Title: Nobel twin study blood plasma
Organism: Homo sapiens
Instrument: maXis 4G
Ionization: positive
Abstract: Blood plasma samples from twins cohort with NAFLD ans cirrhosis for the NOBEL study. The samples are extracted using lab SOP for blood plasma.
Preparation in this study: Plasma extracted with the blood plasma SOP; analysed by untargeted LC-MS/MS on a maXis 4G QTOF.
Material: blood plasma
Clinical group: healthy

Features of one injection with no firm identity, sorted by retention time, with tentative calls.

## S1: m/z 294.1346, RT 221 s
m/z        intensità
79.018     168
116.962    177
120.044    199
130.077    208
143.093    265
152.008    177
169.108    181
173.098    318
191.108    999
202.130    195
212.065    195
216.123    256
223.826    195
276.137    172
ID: Fragments with one fitting formula: 143.093 C5H11N4O+, 79.018 C5H3O+. Formula: undetermined. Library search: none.

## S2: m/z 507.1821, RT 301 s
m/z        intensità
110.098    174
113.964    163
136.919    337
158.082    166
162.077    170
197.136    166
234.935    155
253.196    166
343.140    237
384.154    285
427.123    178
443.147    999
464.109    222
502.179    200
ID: Fragments with one fitting formula: 158.082 C7H12NO3+. Formula: undetermined. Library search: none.

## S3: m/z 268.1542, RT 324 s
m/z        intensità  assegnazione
129.069    70
145.101    333        C11H13+
173.096    303        C12H13O+
177.094    102
186.101    51
191.105    264
192.109    59
200.958    66
205.118    237
206.131    55
233.117    999        C14H17O3+
234.128    81
236.745    63
251.128    73         C14H19O4+
ID: Likely formula C14H18O4 ([M+NH4]+, ion C14H22NO4+). A better scan would help confirm this. Estimated probability 0.93.
Structure candidates for C14H18O4 [M+NH4]+, most likely first: COC(=O)C(C)c1ccc(CC(C)C(=O)O)cc1 (in silico), p=0.18 | something else, p=0.82

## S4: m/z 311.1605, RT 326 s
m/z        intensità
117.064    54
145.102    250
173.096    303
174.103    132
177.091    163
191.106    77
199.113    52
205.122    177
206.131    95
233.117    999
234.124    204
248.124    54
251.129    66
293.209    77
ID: Formula candidates: C15H23N2O5+ 0.29. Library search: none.

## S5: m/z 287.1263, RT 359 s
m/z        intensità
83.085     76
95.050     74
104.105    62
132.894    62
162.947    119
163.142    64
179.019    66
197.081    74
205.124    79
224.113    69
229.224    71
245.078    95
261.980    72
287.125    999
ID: Fragments with one fitting formula: 83.085 C6H11+. Formula: undetermined. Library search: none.

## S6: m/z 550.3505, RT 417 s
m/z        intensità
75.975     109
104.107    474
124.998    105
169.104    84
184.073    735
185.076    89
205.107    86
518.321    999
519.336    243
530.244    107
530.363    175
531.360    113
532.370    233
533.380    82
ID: Best ion formula, uncertain: C27H53NO8P+.
